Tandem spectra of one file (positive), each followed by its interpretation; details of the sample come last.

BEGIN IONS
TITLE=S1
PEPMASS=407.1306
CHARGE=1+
59.0298 2
71.9078 3
75.0320 2
83.0637 2
99.9906 2
103.1052 3
105.0690 2 C8H9+
145.1921 3
204.8427 2
279.7727 3
291.0481 5
307.7433 3
342.9282 2
349.0889 23 C15H18NaO8+ loss of C3H6O
349.1263 43 C18H21O7+ loss of H3NaO2
389.2023 2
394.6673 3
404.4854 3
407.1309 100 C18H24NaO9+ (precursor)
END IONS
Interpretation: Tentative composition C18H24NaO9+. A better scan would help confirm this. Estimated probability 0.69. Eluted at 618 s.

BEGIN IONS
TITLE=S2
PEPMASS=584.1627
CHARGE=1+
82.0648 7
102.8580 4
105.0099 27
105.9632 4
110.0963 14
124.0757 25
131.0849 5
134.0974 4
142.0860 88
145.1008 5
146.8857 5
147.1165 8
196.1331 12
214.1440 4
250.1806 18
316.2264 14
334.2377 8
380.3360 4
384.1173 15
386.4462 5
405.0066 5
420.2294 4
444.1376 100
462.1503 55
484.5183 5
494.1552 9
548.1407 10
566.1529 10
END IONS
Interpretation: Losses from the precursor: 2 H2O to 548.1407. Small ions: 147.1165 C11H15+, 142.0860 C7H12NO2+, 124.0757 C7H10NO+, 110.0963 C7H12N+, 82.0648 C5H8N+. Ranked ion formulas (unconfirmed): C20H37NNaO13P2+ 0.16. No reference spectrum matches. Eluted at 626 s.

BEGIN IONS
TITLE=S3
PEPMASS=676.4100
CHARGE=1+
61.9660 3
81.1135 4
89.0593 13 C4H9O2+
92.0518 4
92.9865 3
95.1074 4
115.9759 3
120.9405 4
133.0854 4 C6H13O3+
166.1217 4 C10H16NO+
183.1001 5 C10H15O3+
201.1117 100 C10H17O4+
245.1385 14 C12H21O5+
255.8351 4
289.1618 4
325.3723 4
342.2604 4
393.3754 4
450.1282 4
509.0786 5
628.5330 4
END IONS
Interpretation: C30H62NO15+; most likely C30H58O15 as [M+NH4]+. No structure assigned. A better scan would help confirm this. Estimated probability 0.86. Eluted at 632 s.

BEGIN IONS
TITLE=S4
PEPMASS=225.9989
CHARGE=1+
179.9936 100 C8H6NS2+ loss of CH2O2
198.0042 7 C8H8NOS2+ loss of CO
207.9885 82 C9H6NOS2+ loss of H2O
225.9991 31 C9H8NO2S2+ (precursor)
END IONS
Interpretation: [M+H]+ of C9H7NO2S2, probably 2-(1,3-benzothiazol-2-ylsulfanyl)acetic acid, O=C(O)CSc1nc2ccccc2s1. Class: Benzothiazoles. Estimated probability 0.79. Eluted at 639 s.
Ranked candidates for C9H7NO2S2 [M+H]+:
2-(1,3-benzothiazol-2-ylsulfanyl)acetic acid, O=C(O)CSc1nc2ccccc2s1 (0.79)
not listed (0.21)

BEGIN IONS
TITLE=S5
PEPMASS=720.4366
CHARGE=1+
83.0851 3
89.0595 14 C4H9O2+
111.0799 5 C7H11O+
133.0853 7 C6H13O3+
183.1009 4 C10H15O3+
201.1117 100 C10H17O4+
227.1278 5 C12H19O4+
245.1381 16 C12H21O5+
289.1652 7
END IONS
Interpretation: C32H66NO16+; most likely C32H62O16 as [M+NH4]+. No structure assigned. Estimated probability 0.89. Eluted at 642 s.
Ranked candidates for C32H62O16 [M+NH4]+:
O=C(CCCCCCC(=O)OCCOCCOCCOCCOCCOCCO)OCCOCCOCCOCCOCCOCCO (in silico) (0.08)
O=C(O)CCCCCCC(=O)OCCOCCOCCOCCOCCOCCOCCOCCOCCOCCOCCOCCO (in silico) (0.08)
not listed (0.84)

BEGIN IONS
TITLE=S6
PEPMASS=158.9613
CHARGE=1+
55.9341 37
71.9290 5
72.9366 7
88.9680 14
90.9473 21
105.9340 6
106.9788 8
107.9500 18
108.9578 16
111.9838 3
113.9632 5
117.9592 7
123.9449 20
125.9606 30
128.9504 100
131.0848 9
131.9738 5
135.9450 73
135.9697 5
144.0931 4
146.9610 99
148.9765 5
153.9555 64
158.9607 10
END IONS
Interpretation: Likely inorganic or metal-containing ion. Estimated probability 0.80. Eluted at 665 s.

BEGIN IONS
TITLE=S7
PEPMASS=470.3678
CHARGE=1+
57.0332 7 C3H5O+
59.0488 100 C3H7O+
101.0959 4 C6H13O+
117.0906 68 C6H13O2+
167.0053 4
175.1318 13 C9H19O3+
195.0615 6
213.0716 7
214.1038 4
215.1270 33 C11H19O4+
281.0991 19
282.2767 5
299.1090 14
346.9934 4
367.1329 7
385.1469 7
END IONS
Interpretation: C23H52NO8+; most likely C23H48O8 as [M+NH4]+. No structure assigned. Class: Organooxygen compounds. A better scan would help confirm this. Estimated probability 0.88. Eluted at 691 s.
Ranked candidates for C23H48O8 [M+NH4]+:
CCOC(C)COC(C)COC(C)COC(C)COC(C)COC(C)COC(C)CO (0.19)
CCOCC(C)OCC(C)OCC(C)OCC(C)OCC(C)OCC(C)OCC(C)O (0.12)
not listed (0.69)

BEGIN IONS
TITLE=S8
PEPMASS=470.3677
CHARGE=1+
54.8937 4
57.0335 6 C3H5O+
58.9210 4
59.0489 100 C3H7O+
72.0395 5
88.0257 5
98.0683 5
101.0965 5 C6H13O+
115.0751 6 C6H11O2+
117.0908 69 C6H13O2+
136.9777 5
141.8413 5
152.0073 6
175.1323 15 C9H19O3+
195.0620 10
213.0737 8
215.1281 25 C11H19O4+
281.0973 25
318.2594 8
333.3106 6
367.1362 11
452.5135 9
END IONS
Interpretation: C23H52NO8+; most likely C23H48O8 as [M+NH4]+. No structure assigned. Class: Organooxygen compounds. A better scan would help confirm this. Estimated probability 0.87. Eluted at 693 s.
Ranked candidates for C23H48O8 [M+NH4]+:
CCOC(C)COC(C)COC(C)COC(C)COC(C)COC(C)COC(C)CO (0.19)
CCOCC(C)OCC(C)OCC(C)OCC(C)OCC(C)OCC(C)OCC(C)O (0.12)
not listed (0.69)

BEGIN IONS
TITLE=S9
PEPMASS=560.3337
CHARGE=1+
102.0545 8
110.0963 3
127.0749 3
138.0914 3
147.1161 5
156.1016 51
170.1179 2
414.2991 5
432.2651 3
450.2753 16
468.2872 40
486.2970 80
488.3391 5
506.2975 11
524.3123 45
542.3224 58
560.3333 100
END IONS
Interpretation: Losses from the precursor: H2O to 542.3224, 2 H2O to 524.3123. Ranked ion formulas (unconfirmed): C28H51NO8P+ 0.80; C33H47NNaO5+ 0.11. Top candidate: [M+H]+ of C28H50NO8P. Assuming C28H51NO8P+: peaks explained: 542.3224 C28H49NO7P+, 524.3123 C28H47NO6P+, 486.2970 C25H45NO6P+, 468.2872 C25H43NO5P+, 450.2753 C25H41NO4P+, 414.2991 C26H40NO3+, 156.1016 C8H14NO2+, 147.1161 C11H15+, 102.0545 C4H8NO2+. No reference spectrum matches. Eluted at 695 s.

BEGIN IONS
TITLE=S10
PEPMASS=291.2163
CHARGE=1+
57.0332 100 C3H5O+
59.0489 35 C3H7O+
61.0859 4
74.0764 4
75.0440 4
81.0697 19 C6H9+
91.9410 5
95.9942 5
97.0645 17 C6H9O+ loss of C9H22O4
99.0802 20 C6H11O+ loss of C9H20O4
100.1249 4
101.0966 4
115.0752 44 C6H11O2+ loss of C9H20O3
116.9272 5
117.0909 10 C6H13O2+ loss of C9H18O3
132.9975 4
137.0626 4
157.1222 19 C9H17O2+ loss of C6H14O3
202.1624 4
273.1483 10
END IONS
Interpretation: [M+H]+ of C15H30O5; a weak lead is C=CCOCC(C)OCC(C)OCC(C)OCC(C)O or something close to it. Estimated probability 0.51. Eluted at 698 s.
Ranked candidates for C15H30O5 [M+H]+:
C=CCOCC(C)OCC(C)OCC(C)OCC(C)O (0.40)
2-[2-[2-(2-prop-2-enoxypropoxy)propoxy]propoxy]propan-1-ol, C=CCOC(C)COC(C)COC(C)COC(C)CO (0.18)
not listed (0.42)

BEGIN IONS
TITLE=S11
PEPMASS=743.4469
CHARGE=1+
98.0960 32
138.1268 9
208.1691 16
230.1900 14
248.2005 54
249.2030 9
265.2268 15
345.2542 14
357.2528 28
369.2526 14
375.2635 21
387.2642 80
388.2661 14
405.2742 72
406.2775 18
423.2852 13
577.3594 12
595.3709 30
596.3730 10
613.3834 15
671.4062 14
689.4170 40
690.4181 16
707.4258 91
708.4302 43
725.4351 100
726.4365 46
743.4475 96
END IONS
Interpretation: Losses from the precursor: H2O to 725.4351, 2 H2O to 707.4258. Small ions: 98.0960 C6H12N+. Formula: undetermined. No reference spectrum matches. Eluted at 710 s.

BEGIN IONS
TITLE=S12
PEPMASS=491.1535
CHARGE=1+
129.0521 4
149.0230 97 C8H5O3+
175.0387 4 C10H7O3+
193.0492 100 C10H9O4+
227.0522 22
255.0853 5 C12H15O6+
281.1014 70 C14H17O6+
325.1253 6
341.0651 38 C18H13O7+ loss of C6H14O4
359.0754 16 C18H15O8+ loss of C6H12O3
385.0910 42 C20H17O8+ loss of C4H10O3
429.1169 27 C22H21O9+ loss of C2H6O2
473.1440 10 C24H25O10+ loss of H2O
491.1519 8 C24H27O11+ (precursor)
END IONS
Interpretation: [M+H]+ of C24H26O11; a weak lead is O=C(OCCO)c1ccc(C(=O)OCCOC(=O)c2ccc(C(=O)OCCOCCO)cc2)cc1 or something close to it. Class: Carboxylic acids and derivatives. Estimated probability 0.52. Eluted at 714 s.
Ranked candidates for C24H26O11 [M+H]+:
O=C(OCCO)c1ccc(C(=O)OCCOC(=O)c2ccc(C(=O)OCCOCCO)cc2)cc1 (0.24)
not listed (0.76)

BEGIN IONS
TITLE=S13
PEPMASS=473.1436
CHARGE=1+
133.0273 3
149.0231 98 C8H5O3+
175.0389 19 C10H7O3+
193.0493 65 C10H9O4+
219.0644 6 C12H11O4+
263.0915 5 C14H15O5+
341.0650 68 C18H13O7+ loss of C6H12O3
359.0759 52 C18H15O8+ loss of C6H10O2
385.0913 100 C20H17O8+ loss of C4H8O2
429.1172 45 C22H21O9+ loss of C2H4O
473.1425 14 C24H25O10+ (precursor)
END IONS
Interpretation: [M+H]+ of C24H24O10; a weak lead is O=C1OCCOCCOC(=O)c2cccc(c2)C(=O)OCCOCCOC(=O)c2cccc1c2 or something close to it. Class: Carboxylic acids and derivatives. Estimated probability 0.52. Eluted at 716 s.
Ranked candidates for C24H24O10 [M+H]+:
O=C1OCCOCCOC(=O)c2ccc(cc2)C(=O)OCCOCCOC(=O)c2ccc1cc2 (0.30)
O=C1OCCOCCOC(=O)c2cccc(c2)C(=O)OCCOCCOC(=O)c2cccc1c2 (0.10)
O=C1OCCOCCOC(=O)c2ccccc2C(=O)OCCOCCOC(=O)c2ccccc21 (0.05)
not listed (0.55)

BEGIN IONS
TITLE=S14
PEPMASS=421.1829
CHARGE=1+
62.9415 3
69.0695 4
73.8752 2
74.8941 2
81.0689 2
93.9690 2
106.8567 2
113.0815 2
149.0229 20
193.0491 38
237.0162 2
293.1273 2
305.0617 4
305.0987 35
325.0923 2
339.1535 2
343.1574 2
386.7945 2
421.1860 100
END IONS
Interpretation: Small ions: 113.0815 C4H9N4+, 69.0695 C5H9+. Ranked ion formulas (unconfirmed): C18H25N6O6+ 0.19. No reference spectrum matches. Eluted at 721 s.

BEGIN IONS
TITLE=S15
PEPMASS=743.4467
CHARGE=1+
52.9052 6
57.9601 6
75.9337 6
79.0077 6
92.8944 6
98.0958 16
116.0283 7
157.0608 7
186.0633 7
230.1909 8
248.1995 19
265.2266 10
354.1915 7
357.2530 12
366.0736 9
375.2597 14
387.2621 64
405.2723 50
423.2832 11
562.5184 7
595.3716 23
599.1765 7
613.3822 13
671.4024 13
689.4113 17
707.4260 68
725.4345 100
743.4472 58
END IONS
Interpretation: Losses from the precursor: H2O to 725.4345, 2 H2O to 707.4260. Ranked ion formulas (unconfirmed): C41H63N2O10+ 0.67. Top candidate: [M+H]+ of C41H62N2O10. Assuming C41H63N2O10+: fragment formulas: 725.4345 C41H61N2O9+, 707.4260 C41H59N2O8+, 671.4024 C41H55N2O6+, 613.3822 C35H53N2O7+, 595.3716 C35H51N2O6+, 423.2832 C23H39N2O5+, 405.2723 C23H37N2O4+, 387.2621 C23H35N2O3+, 357.2530 C22H33N2O2+, 265.2266 C16H29N2O+, 248.1995 C16H26NO+, 157.0608 C6H9N2O3+, 98.0958 C6H12N+. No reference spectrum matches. Eluted at 727 s.

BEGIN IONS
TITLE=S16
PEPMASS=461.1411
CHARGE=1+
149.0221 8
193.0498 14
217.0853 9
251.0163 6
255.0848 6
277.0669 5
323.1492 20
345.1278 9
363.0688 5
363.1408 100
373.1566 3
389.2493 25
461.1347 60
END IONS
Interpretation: Formula: undetermined. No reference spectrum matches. Eluted at 727 s.

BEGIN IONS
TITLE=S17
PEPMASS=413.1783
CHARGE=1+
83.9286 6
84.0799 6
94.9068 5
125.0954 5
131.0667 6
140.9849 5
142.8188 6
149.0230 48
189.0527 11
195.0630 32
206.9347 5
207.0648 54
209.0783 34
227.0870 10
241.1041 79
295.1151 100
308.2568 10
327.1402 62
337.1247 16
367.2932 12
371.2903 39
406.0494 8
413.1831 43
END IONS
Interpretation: Tentative composition C20H29O9+. A better scan would help confirm this. Much of the strong signal is not assigned to this ion. Eluted at 731 s.

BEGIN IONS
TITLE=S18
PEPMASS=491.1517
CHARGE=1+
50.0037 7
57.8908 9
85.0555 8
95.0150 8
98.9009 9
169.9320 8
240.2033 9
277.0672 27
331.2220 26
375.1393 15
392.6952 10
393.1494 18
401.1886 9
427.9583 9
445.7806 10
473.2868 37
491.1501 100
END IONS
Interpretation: Tentative composition C22H28NaO11+. A better scan would help confirm this. Eluted at 732 s.

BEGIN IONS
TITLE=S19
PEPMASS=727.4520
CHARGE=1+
87.0436 3 C4H7O2+
112.1115 3 C7H14N+
194.1536 5 C12H20NO+
212.1643 13 C12H22NO2+
248.2002 2
362.2688 2
387.2645 2
501.3283 3
519.3383 3
673.4189 7 C41H57N2O6+ loss of 3 H2O
674.4156 3
691.4321 20 C41H59N2O7+ loss of 2 H2O
692.4360 8
709.4414 63 C41H61N2O8+ loss of H2O
710.4458 25
727.4518 100 C41H63N2O9+ (precursor)
END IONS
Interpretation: C41H63N2O9+; most likely C41H62N2O9 as [M+H]+. No structure assigned. Estimated probability 0.74. Eluted at 734 s.

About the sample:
Source given for the study: environmental samples
Instrument: Q Exactive
Preparation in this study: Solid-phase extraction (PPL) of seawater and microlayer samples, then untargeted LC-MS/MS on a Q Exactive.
Setting: seaspray mesocosm
Extract: solid-phase extraction (PPL)
Material: sea surface microlayer
Title: Environmental MEtabolomics from SEASCAPE Ocean Seaspray Mesocosm Experiment 2019
Repository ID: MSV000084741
